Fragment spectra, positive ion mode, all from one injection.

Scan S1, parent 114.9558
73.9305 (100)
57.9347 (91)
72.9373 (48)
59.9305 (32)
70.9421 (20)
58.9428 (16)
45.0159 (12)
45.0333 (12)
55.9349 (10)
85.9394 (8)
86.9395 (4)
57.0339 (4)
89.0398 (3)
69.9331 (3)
Likely inorganic or metal-containing ion. (p = 0.80). Retention time: 2154 s.

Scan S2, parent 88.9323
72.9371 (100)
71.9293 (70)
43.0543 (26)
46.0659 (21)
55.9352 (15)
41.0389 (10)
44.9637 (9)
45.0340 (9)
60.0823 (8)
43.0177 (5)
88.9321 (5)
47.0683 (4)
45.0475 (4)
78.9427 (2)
Likely inorganic or metal-containing ion. (p = 0.80). Retention time: 2161 s.

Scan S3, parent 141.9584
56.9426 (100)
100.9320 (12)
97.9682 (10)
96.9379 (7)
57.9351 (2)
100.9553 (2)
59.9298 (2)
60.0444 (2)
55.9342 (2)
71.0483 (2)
Likely inorganic or metal-containing ion. (p = 0.80). Retention time: 2165 s.

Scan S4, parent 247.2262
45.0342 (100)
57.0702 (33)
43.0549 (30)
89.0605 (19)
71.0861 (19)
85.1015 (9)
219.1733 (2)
Likely 2-(2-decoxyethoxy)ethanol, CCCCCCCCCCOCCOCCO or a close isomer (C14H30O3, [M+H]+). (p = 0.73). Retention time: 2169 s.
Assigned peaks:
43.0549 C3H7+
45.0342 C2H5O+
57.0702 C4H9+ (loss of C10H22O3)
71.0861 C5H11+ (loss of C9H20O3)
85.1015 C6H13+ (loss of C8H18O3)
Ranked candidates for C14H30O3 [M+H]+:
0.73 2-(2-decoxyethoxy)ethanol, CCCCCCCCCCOCCOCCO
0.27 something else

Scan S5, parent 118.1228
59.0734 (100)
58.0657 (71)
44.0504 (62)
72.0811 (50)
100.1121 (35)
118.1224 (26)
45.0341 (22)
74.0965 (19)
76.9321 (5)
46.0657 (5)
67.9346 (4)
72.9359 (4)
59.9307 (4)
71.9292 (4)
[M+H]+ of C6H15NO, probably N,N-Diethylethanolamine, CCN(CC)CCO. Class: Organonitrogen compounds. (p = 0.80). Retention time: 2171 s.
Assigned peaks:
44.0504 C2H6N+ (loss of C4H10O)
45.0341 C2H5O+ (loss of C4H11N)
46.0657 C2H8N+ (loss of C4H8O)
58.0657 C3H8N+ (loss of C3H8O)
72.0811 C4H10N+ (loss of C2H6O)
74.0965 C4H12N+ (loss of C2H4O)
100.1121 C6H14N+ (loss of H2O)
118.1224 precursor
Ranked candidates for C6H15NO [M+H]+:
0.80 N,N-Diethylethanolamine, CCN(CC)CCO
0.20 something else

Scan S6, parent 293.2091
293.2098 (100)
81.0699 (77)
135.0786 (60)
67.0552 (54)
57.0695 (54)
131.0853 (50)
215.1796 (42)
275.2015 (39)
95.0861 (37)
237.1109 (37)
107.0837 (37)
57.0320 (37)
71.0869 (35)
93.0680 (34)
Tentative composition C18H29O3+. This scan alone may not settle the call. Retention time: 2177 s.

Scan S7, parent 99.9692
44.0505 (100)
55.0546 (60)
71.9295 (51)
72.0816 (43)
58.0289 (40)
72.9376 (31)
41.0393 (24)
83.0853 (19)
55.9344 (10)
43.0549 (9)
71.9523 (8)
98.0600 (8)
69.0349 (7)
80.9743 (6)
Unassigned. Retention time: 2177 s.

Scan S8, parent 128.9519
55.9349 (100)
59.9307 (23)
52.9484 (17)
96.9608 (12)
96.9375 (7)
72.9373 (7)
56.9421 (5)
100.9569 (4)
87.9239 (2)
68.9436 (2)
Likely inorganic or metal-containing ion. (p = 0.80). Retention time: 2179 s.

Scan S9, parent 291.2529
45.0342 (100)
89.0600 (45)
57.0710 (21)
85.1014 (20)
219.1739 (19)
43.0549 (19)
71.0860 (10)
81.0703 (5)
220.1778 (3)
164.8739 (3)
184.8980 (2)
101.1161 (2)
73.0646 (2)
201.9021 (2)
Likely 2-[2-(2-decoxyethoxy)ethoxy]ethanol, CCCCCCCCCCOCCOCCOCCO or a close isomer (C16H34O4, [M+H]+). Class: Organooxygen compounds. (p = 0.70). Retention time: 2192 s.
Assigned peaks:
43.0549 C3H7+
45.0342 C2H5O+
57.0710 C4H9+
71.0860 C5H11+
81.0703 C6H9+
85.1014 C6H13+
Ranked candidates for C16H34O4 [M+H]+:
0.70 2-[2-(2-decoxyethoxy)ethoxy]ethanol, CCCCCCCCCCOCCOCCOCCO
0.30 something else

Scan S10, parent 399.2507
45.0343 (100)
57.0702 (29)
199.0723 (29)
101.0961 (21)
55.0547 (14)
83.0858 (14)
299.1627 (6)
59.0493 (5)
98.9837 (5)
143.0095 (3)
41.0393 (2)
[M+H]+ of C18H39O7P, probably Tri(butoxyethyl)phosphate, CCCCOCCOP(=O)(OCCOCCCC)OCCOCCCC. (p = 0.86). Retention time: 2194 s.
Assigned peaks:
45.0343 C2H5O+
55.0547 C4H7+
57.0702 C4H9+ (*CCCC)
59.0493 C3H7O+
83.0858 C6H11+
98.9837 H4O4P+
101.0961 C6H13O+ (*CCOCCCC)
199.0723 C6H16O5P+
299.1627 C12H28O6P+ (*OP(=O)(OCCOCCCC)OCCOCCCC)
Ranked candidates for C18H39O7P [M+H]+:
0.86 Tri(butoxyethyl)phosphate, CCCCOCCOP(=O)(OCCOCCCC)OCCOCCCC
0.05 tris[2-(2-methylpropoxy)ethyl] phosphate, CC(C)COCCOP(=O)(OCCOCC(C)C)OCCOCC(C)C
0.09 something else

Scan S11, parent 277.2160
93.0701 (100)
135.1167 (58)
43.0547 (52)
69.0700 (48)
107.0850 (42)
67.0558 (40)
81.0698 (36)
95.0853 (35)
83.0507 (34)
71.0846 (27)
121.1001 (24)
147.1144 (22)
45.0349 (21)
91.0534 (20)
Tentatively the lipid FA 18:3;O (C18H30O3, [M+H-H2O]+). (p = 0.67). Retention time: 2197 s.
Assigned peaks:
43.0547 C3H7+
69.0700 C5H9+
71.0846 C5H11+
81.0698 C6H9+ (loss of C12H20O2)
91.0534 C7H7+ (loss of C11H22O2)
93.0701 C7H9+ (loss of C11H20O2)
95.0853 C7H11+ (loss of C11H18O2)
107.0850 C8H11+ (loss of C10H18O2)
121.1001 C9H13+ (loss of C9H16O2)
135.1167 C10H15+ (loss of C8H14O2)

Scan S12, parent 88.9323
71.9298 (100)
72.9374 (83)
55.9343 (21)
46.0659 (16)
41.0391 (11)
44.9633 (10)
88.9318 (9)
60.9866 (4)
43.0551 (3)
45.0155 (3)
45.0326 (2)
Likely inorganic or metal-containing ion. (p = 0.80). Retention time: 2201 s.

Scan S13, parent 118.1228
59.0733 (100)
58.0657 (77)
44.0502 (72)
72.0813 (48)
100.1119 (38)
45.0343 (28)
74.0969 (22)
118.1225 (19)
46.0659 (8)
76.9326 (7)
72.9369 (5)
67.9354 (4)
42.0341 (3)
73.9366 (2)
[M+H]+ of C6H15NO, probably N,N-Diethylethanolamine, CCN(CC)CCO. Class: Organonitrogen compounds. (p = 0.80). Retention time: 2205 s.
Assigned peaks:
44.0502 C2H6N+ (loss of C4H10O)
45.0343 C2H5O+ (loss of C4H11N)
46.0659 C2H8N+ (loss of C4H8O)
58.0657 C3H8N+ (loss of C3H8O)
72.0813 C4H10N+ (loss of C2H6O)
74.0969 C4H12N+ (loss of C2H4O)
100.1119 C6H14N+ (loss of H2O)
118.1225 precursor
Ranked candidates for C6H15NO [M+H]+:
0.80 N,N-Diethylethanolamine, CCN(CC)CCO
0.20 something else

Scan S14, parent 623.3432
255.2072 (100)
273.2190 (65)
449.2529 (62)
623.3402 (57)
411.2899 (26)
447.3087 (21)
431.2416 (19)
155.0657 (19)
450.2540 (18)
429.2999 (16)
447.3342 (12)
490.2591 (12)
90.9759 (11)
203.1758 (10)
Ion C33H51O11+, likely [M+H]+ of C33H50O11; structure open. (p = 0.84). Retention time: 2208 s.
Assigned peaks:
273.2190 C19H29O+
411.2899 C27H39O3+
429.2999 C27H41O4+ (loss of C6H10O7)
431.2416 C25H35O6+ (loss of C8H16O5)
447.3087 C27H43O5+ (loss of C6H8O6)
449.2529 C25H37O7+ (loss of C8H14O4)
623.3402 precursor
Ranked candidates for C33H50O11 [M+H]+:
0.12 CC1C2C(CC3C4CCC5CC(OC6OC(C(=O)O)C(O)C(O)C6O)CCC5(C)C4CCC32C)OC12CCC(C(=O)O)CO2 (in silico)
0.88 something else

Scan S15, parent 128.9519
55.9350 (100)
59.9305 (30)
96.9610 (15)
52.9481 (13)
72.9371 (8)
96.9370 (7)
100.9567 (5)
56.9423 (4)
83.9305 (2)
Likely inorganic or metal-containing ion. (p = 0.80). Retention time: 2212 s.

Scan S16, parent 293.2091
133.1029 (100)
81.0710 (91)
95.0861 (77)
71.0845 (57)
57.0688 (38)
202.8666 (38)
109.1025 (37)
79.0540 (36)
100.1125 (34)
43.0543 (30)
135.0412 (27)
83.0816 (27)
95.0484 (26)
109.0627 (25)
Tentative composition C18H29O3+. This scan alone may not settle the call. Retention time: 2212 s.

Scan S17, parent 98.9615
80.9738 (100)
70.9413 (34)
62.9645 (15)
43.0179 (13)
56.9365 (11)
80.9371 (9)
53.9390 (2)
Likely inorganic or metal-containing ion. (p = 0.80). Retention time: 2217 s.

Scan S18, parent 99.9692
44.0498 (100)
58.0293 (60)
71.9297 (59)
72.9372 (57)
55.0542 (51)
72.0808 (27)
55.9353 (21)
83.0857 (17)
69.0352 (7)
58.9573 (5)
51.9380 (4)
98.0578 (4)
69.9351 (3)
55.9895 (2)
Not annotated. Retention time: 2226 s.

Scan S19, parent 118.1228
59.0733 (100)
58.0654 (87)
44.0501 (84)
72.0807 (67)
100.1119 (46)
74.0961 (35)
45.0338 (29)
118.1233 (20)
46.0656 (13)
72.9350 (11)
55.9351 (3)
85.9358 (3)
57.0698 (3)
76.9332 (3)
[M+H]+ of C6H15NO, probably N,N-Diethylethanolamine, CCN(CC)CCO. (p = 0.80). Retention time: 2237 s.
Assigned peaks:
44.0501 C2H6N+ (loss of C4H10O)
45.0338 C2H5O+ (loss of C4H11N)
46.0656 C2H8N+ (loss of C4H8O)
58.0654 C3H8N+ (loss of C3H8O)
72.0807 C4H10N+ (loss of C2H6O)
74.0961 C4H12N+ (loss of C2H4O)
100.1119 C6H14N+ (loss of H2O)
118.1233 precursor
Ranked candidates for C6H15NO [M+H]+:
0.80 N,N-Diethylethanolamine, CCN(CC)CCO
0.20 something else

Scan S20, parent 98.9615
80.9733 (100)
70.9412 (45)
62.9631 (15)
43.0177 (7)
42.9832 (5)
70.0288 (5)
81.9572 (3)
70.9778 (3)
Likely inorganic or metal-containing ion. (p = 0.80). Retention time: 2251 s.

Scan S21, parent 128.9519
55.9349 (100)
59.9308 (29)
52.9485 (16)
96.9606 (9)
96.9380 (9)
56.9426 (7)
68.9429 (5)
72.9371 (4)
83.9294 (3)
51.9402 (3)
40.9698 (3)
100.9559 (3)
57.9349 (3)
Likely inorganic or metal-containing ion. (p = 0.80). Retention time: 2251 s.

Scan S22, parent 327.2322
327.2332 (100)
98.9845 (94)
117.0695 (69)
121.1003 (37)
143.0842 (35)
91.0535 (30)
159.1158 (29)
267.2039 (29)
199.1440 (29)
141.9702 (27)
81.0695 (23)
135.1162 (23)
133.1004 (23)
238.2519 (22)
Composition C22H31O2+; not identified further. Retention time: 2255 s.

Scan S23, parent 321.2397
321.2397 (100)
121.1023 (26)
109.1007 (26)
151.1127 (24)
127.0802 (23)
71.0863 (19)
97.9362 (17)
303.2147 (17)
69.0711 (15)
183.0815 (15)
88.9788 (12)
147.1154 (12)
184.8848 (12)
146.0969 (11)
By mass alone: 121.1023 C9H13+, 109.1007 C8H13+, 71.0863 C5H11+, 69.0711 C5H9+. Candidate ion formulas, none certain: C20H33O3+ (score 0.14, explains 36%). Retention time: 2256 s.

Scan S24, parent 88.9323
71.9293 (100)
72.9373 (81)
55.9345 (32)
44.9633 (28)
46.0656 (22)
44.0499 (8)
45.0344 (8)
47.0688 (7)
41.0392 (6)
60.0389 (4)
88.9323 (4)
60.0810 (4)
Likely inorganic or metal-containing ion. (p = 0.80). Retention time: 2258 s.

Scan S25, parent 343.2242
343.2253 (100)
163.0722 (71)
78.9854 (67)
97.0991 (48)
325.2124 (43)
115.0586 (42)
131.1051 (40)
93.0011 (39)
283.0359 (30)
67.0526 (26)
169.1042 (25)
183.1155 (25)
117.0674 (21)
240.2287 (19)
Neutral losses: H2O to 325.2124. Retention time: 2259 s.

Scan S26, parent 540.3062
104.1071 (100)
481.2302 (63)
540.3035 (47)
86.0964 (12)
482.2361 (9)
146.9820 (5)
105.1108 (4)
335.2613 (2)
Ion C26H48NNaO7P+, likely [M+Na]+ of C26H48NO7P; structure open. (p = 0.99). Retention time: 2260 s.
Assigned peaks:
86.0964 C5H12N+
104.1071 C5H14NO+
146.9820 C2H5NaO4P+
481.2302 C23H39NaO7P+ (loss of C3H9N)
540.3035 precursor

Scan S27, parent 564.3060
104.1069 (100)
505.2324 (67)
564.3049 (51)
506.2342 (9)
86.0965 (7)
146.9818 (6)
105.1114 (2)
Tentatively the lipid LPC 20:5 (C28H48NO7P, [M+Na]+). (p = 0.50). Retention time: 2263 s.
Assigned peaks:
86.0965 C5H12N+
104.1069 C5H14NO+
146.9818 C2H5NaO4P+
505.2324 C25H39NaO7P+ (loss of C3H9N)
564.3049 precursor

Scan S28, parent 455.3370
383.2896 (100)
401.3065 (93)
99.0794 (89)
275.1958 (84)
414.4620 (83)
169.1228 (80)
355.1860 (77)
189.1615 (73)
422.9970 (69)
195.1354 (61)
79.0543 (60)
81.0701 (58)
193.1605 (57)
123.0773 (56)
Neutral losses: 3 H2O to 401.3065. By mass alone: 81.0701 C6H9+, 79.0543 C6H7+. Retention time: 2272 s.

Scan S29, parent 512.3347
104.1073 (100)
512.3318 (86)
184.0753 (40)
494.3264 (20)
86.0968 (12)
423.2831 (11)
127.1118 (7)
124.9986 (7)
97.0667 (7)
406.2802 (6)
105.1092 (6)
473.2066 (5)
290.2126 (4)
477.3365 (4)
Tentatively the lipid LPC 16:0;O (C24H50NO8P, [M+H]+). (p = 0.94). Retention time: 2274 s.
Assigned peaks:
86.0968 C5H12N+
104.1073 C5H14NO+
124.9986 C2H6O4P+
127.1118 C8H15O+
184.0753 C12H10NO+
494.3264 C24H49NO7P+ (loss of H2O)
512.3318 precursor

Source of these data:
Source: Homo sapiens
Acquired on: 6545 Q-TOF LC/MS
Dataset: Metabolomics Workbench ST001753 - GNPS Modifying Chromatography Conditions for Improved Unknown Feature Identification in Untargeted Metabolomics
